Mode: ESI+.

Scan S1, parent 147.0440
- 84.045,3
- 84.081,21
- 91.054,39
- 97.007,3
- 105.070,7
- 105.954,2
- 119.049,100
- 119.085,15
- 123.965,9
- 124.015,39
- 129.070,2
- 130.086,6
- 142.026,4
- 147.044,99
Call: Losses from the precursor: CO to 119.049. Small ions: 91.054 C7H7+, 84.081 C5H10N+. Possible markers: 91.054 (benzyl or tropylium), 84.081 (lysine or pipecolate immonium). No formula scored well. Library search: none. It comes off at 2.2 min.

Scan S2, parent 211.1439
- 67.960,3
- 81.034,12 C5H5O+ (C6H14N2O lost)
- 84.960,6
- 98.060,8 C5H8NO+ (C6H11NO lost)
- 111.080,5 C7H11O+ (C4H8N2O lost)
- 126.091,68 C7H12NO+ (C4H7NO lost)
- 127.086,6 C6H11N2O+ (C5H8O lost)
- 168.803,5
- 169.097,20 C8H13N2O2+ (C3H6 lost)
- 193.135,24
- 211.144,100 C11H19N2O2+ precursor
Call: Ion C11H19N2O2+, likely [M+H]+ of C11H18N2O2; structure open. It comes off at 1.7 min.
Candidates for C11H18N2O2 [M+H]+, with the chance of each: 1-[3-(2-oxopyrrolidin-1-yl)propyl]pyrrolidin-2-one, O=C1CCCN1CCCN1CCCC1=O 0.43; 2-methyl-N-[3-(2-oxopyrrolidin-1-yl)propyl]prop-2-enamide, C=C(C)C(=O)NCCCN1CCCC1=O 0.04; other 0.53

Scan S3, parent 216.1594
- 69.070,8 C5H9+ (C6H13NO3 lost)
- 73.928,6
- 95.086,12 C7H11+ (C4H11NO3 lost)
- 109.101,16 C8H13+ (C3H9NO3 lost)
- 118.065,8 C8H8N+ (C3H14O3 lost)
- 154.122,54 C9H16NO+ (C2H6O2 lost)
- 156.138,16 C9H18NO+ (C2H4O2 lost)
- 157.027,31
- 172.133,100 C9H18NO2+ (C2H4O lost)
- 198.148,10
Call: Ion C11H22NO3+, likely [M+H]+ of C11H21NO3; structure open. It comes off at 2.0 min.
Candidates for C11H21NO3 [M+H]+, with the chance of each: CCC=CCCCNC(C(=O)O)C(C)O 0.27; other 0.73

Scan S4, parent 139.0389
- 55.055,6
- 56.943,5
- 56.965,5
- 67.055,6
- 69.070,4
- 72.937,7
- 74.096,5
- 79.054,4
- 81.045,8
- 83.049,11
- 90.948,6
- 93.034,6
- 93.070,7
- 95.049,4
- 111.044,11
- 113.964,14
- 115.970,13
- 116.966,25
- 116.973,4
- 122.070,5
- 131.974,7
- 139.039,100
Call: Ion formula probably C7H7O3+. It comes off at 1.9 min.

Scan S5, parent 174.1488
- 55.055,5 C4H7+ (C5H13NO2 lost)
- 60.045,2
- 69.070,12 C5H9+ (C4H11NO2 lost)
- 81.070,4
- 93.070,8 C7H9+ (C2H11NO2 lost)
- 95.085,5 C7H11+ (C2H9NO2 lost)
- 97.065,5 C6H9O+ (C3H11NO lost)
- 97.101,7 C7H13+ (C2H7NO2 lost)
- 114.128,23 C7H16N+ (C2H4O2 lost)
- 121.101,6
- 128.144,3
- 139.112,4
- 146.060,40
- 156.138,100 C9H18NO+ (H2O lost)
- 174.149,45 C9H20NO2+ precursor
Call: [M+H]+ of C9H19NO2; best candidate, uncertain: 9-aminononanoic acid, NCCCCCCCCC(=O)O. It comes off at 2.0 min.
Candidates for C9H19NO2 [M+H]+, with the chance of each: 9-aminononanoic acid, NCCCCCCCCC(=O)O 0.64; other 0.36

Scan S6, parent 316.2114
- 81.070,8 C6H9+
- 85.087,4
- 87.872,5
- 102.091,100 C5H12NO+
- 117.848,4
- 123.117,21 C9H15+ (C7H15NO5 lost)
- 137.921,5
- 241.990,6
- 316.214,44 C16H30NO5+ precursor
Call: Ion C16H30NO5+, likely [M+H]+ of C16H29NO5; structure open. It comes off at 1.9 min.
Candidates for C16H29NO5 [M+H]+, with the chance of each: COC(=O)CCC(=O)OCCN1C(C)(C)CC(O)CC1(C)C 0.11; CC1(C)CC(OC(=O)CCCC(=O)O)CC(C)(C)N1CCO (in silico) 0.03; COC(=O)CCC(=O)OC1CC(C)(C)N(CCO)C(C)(C)C1 (in silico) 0.03; other 0.83

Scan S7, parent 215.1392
- 55.055,3 C4H7+ (C6H12N2O3 lost)
- 61.040,14
- 67.055,4 C5H7+ (C5H12N2O3 lost)
- 70.029,7 C3H4NO+ (C7H15NO2 lost)
- 72.045,8 C3H6NO+ (C7H13NO2 lost)
- 84.044,9 C4H6NO+ (C6H13NO2 lost)
- 84.960,4
- 85.040,10 C3H5N2O+ (C7H14O2 lost)
- 86.096,8 C5H12N+ (C5H7NO3 lost)
- 95.086,11 C7H11+ (C3H8N2O3 lost)
- 109.101,6 C8H13+ (C2H6N2O3 lost)
- 128.107,6 C7H14NO+ (C3H5NO2 lost)
- 137.096,3 C9H13O+ (CH6N2O2 lost)
- 142.122,3 C8H16NO+ (C2H3NO2 lost)
- 145.134,15 C7H17N2O+ (C3H2O2 lost)
- 154.122,9 C9H16NO+ (CH3NO2 lost)
- 155.107,54 C9H15O2+ (CH4N2O lost)
- 156.138,3 C9H18NO+ (CHNO2 lost)
- 176.939,5
- 197.136,5
- 204.933,3
- 215.139,100 C10H19N2O3+ precursor
Call: [M+H]+ of C10H18N2O3; best candidate, uncertain: Dethiobiotin, CC1NC(=O)NC1CCCCCC(=O)O. It comes off at 2.2 min.
Candidates for C10H18N2O3 [M+H]+, with the chance of each: Dethiobiotin, CC1NC(=O)NC1CCCCCC(=O)O 0.55; other 0.45

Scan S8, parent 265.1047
- 72.081,5
- 89.107,5
- 145.028,22 C9H5O2+ (C3H13NaO3 lost)
- 177.055,100 C10H9O3+ (C2H9NaO2 lost)
- 219.149,4
- 248.128,7
- 265.105,4 C12H18NaO5+ precursor
Call: Ion formula probably C12H18NaO5+. This ion alone may not settle the call. It comes off at 1.8 min.

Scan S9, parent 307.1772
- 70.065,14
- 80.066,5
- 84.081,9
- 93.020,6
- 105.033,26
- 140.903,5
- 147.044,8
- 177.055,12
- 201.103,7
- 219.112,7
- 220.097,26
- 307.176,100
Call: Small ions: 84.081 C5H10N+, 70.065 C4H8N+. Possible markers: 84.081 (lysine or pipecolate immonium), 70.065 (proline immonium). Candidate ion formulas, none certain: C15H23N4O3+ (73% of fragment height). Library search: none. It comes off at 1.9 min.

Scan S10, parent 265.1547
- 72.081,5 C4H10N+ (C10H11NO3 lost)
- 89.107,8 C4H13N2+ (C10H8O3 lost)
- 111.142,4
- 120.081,8 C8H10N+ (C6H11NO3 lost)
- 137.092,4 C4H13N2O3+ (C10H8 lost)
- 145.028,14 C9H5O2+ (C5H16N2O lost)
- 163.039,8 C9H7O3+ caffeoyl acylium
- 177.055,100 C10H9O3+ feruloyl acylium
- 207.065,71
- 219.149,9 C13H19N2O+ (CH2O2 lost)
- 248.129,6 C14H18NO3+ (NH3 lost)
- 265.154,35 C14H21N2O3+ precursor
Call: [M+H]+ of C14H20N2O3, probably Feruloylputrescine, COc1cc(C=CC(=O)NCCCCN)ccc1O. It comes off at 1.6 min.
Candidates for C14H20N2O3 [M+H]+, with the chance of each: Feruloylputrescine, COc1cc(C=CC(=O)NCCCCN)ccc1O 0.78; COc1ccc(C=CC(=O)NCCCCN)cc1O 0.10; other 0.12

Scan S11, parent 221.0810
- 66.880,3
- 86.060,37
- 91.054,4 C7H7+ (C5H6O4 lost)
- 133.101,3
- 145.028,17 C9H5O2+ (C3H8O2 lost)
- 177.055,30 C10H9O3+ (C2H4O lost)
- 221.081,100 C12H13O4+ precursor
Call: Ion formula probably C12H13O4+. It comes off at 2.2 min.
Candidates for C12H14O5 [M+H-H2O]+, with the chance of each: cinametic acid, COc1cc(C=CC(=O)O)ccc1OCCO 0.30; other 0.70

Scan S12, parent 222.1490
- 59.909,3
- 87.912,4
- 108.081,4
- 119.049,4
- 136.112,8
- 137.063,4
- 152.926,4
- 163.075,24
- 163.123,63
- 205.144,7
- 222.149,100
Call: Composition C13H20NO2+; not identified further. A better scan would help confirm this. It comes off at 2.0 min.

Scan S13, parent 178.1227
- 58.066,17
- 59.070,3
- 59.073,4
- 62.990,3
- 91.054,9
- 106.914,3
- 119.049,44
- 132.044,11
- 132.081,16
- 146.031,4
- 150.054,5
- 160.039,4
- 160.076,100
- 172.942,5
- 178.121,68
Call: Ion formula probably C11H16NO+. It comes off at 1.8 min.

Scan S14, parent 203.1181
- 55.055,4 C4H7+ (C8H8N2O lost)
- 61.040,9
- 67.055,2 C5H7+ (C7H8N2O lost)
- 69.070,2 C5H9+ (C7H6N2O lost)
- 79.054,4 C6H7+ (C6H8N2O lost)
- 81.070,2 C6H9+ (C6H6N2O lost)
- 83.049,5 C5H7O+ (C7H8N2 lost)
- 83.086,5 C6H11+ (C6H4N2O lost)
- 84.081,2 C5H10N+ (C7H5NO lost)
- 85.040,15 C3H5N2O+ (C9H10 lost)
- 89.035,14
- 97.101,1
- 107.086,7 C8H11+ (C4H4N2O lost)
- 112.039,3
- 112.112,2
- 114.128,4
- 124.112,3
- 125.096,10 C8H13O+ (C4H2N2 lost)
- 129.139,2
- 142.123,25
- 185.128,3
- 203.118,100 C12H15N2O+ precursor
Call: Ion formula probably C12H15N2O+. A better scan would help confirm this. It comes off at 2.1 min.

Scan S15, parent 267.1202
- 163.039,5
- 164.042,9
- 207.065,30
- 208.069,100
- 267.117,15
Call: Ion formula probably C12H20NaO5+. This ion alone may not settle the call. It comes off at 1.7 min.

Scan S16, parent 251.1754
- 55.989,2
- 84.045,7 C4H6NO+ (C10H17NO lost)
- 92.045,2
- 105.070,34 C8H9+ (C6H14N2O2 lost)
- 122.096,19 C8H12N+ (C6H11NO2 lost)
- 130.050,3
- 147.044,3
- 148.048,4
- 151.123,13 C9H15N2+ (C5H8O2 lost)
- 182.954,3
- 186.861,3
- 191.070,10
- 192.074,40
- 210.070,6
- 234.112,12
- 251.176,100 C14H23N2O2+ precursor
Call: Ion formula probably C14H23N2O2+. It comes off at 2.0 min.

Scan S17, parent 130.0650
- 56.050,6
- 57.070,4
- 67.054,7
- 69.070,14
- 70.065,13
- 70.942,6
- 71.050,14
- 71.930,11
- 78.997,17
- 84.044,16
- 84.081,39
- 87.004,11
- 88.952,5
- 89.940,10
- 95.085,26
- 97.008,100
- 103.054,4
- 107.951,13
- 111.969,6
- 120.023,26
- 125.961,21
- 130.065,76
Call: Ion formula probably C9H8N+. A better scan would help confirm this. Much of the strong signal is not assigned to this ion. It comes off at 2.0 min.

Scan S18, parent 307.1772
- 70.065,8 C4H8N+
- 71.061,4 C3H7N2+
- 105.034,16 C7H5O+
- 119.049,4 C8H7O+ (C7H16N4O2 lost)
- 125.107,3
- 126.091,26 C7H12NO+ (C8H11N3O2 lost)
- 143.118,19 C7H15N2O+ (C8H8N2O2 lost)
- 144.102,3
- 147.044,100 C9H7O2+ (C6H16N4O lost)
- 161.129,6 C7H17N2O2+ (C8H6N2O lost)
- 176.107,5 C11H14NO+ (C4H9N3O2 lost)
- 201.102,8 C12H13N2O+ (C3H10N2O2 lost)
- 204.102,71 C12H14NO2+ (C3H9N3O lost)
- 219.113,13 C12H15N2O2+ (C3H8N2O lost)
- 220.098,13 C12H14NO3+ (C3H9N3 lost)
- 237.123,5 C12H17N2O3+ (C3H6N2 lost)
- 248.037,4
- 276.134,4
- 289.156,3
- 290.139,40
Call: Ion C15H23N4O3+, likely [M+H]+ of C15H22N4O3; structure open. A better scan would help confirm this. It comes off at 2.3 min.

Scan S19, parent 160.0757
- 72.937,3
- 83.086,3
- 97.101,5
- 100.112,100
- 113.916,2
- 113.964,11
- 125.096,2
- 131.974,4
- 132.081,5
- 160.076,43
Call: Ion formula probably C10H10NO+. Much of the strong signal is not assigned to this ion. It comes off at 1.7 min.

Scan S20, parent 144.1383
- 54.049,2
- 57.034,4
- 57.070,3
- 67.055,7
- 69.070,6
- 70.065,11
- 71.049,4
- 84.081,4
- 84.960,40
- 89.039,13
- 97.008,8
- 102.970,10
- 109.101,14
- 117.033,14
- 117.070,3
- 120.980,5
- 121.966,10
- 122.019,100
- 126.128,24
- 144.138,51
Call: Ion C8H18NO+, likely [M+H]+ of C8H17NO; structure open. Much of the strong signal is not assigned to this ion. It comes off at 2.0 min.

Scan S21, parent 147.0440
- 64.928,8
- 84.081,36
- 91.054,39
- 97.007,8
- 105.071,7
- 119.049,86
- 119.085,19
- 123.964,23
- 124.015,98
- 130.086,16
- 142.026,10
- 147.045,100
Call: Losses from the precursor: CO to 119.049. Small ions: 91.054 C7H7+, 84.081 C5H10N+. Possible markers: 91.054 (benzyl or tropylium), 84.081 (lysine or pipecolate immonium). No formula scored well. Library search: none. It comes off at 1.8 min.

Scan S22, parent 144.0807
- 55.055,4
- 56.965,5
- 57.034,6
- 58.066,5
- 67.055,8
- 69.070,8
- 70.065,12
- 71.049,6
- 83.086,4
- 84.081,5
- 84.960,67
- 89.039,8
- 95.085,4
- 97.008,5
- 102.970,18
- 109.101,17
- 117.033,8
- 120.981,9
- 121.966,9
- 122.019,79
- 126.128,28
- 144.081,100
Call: Ion formula probably C10H10N+. Much of the strong signal is not assigned to this ion. It comes off at 2.0 min.

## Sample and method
Source given for the study: environmental samples
MS platform: Q Exactive
Study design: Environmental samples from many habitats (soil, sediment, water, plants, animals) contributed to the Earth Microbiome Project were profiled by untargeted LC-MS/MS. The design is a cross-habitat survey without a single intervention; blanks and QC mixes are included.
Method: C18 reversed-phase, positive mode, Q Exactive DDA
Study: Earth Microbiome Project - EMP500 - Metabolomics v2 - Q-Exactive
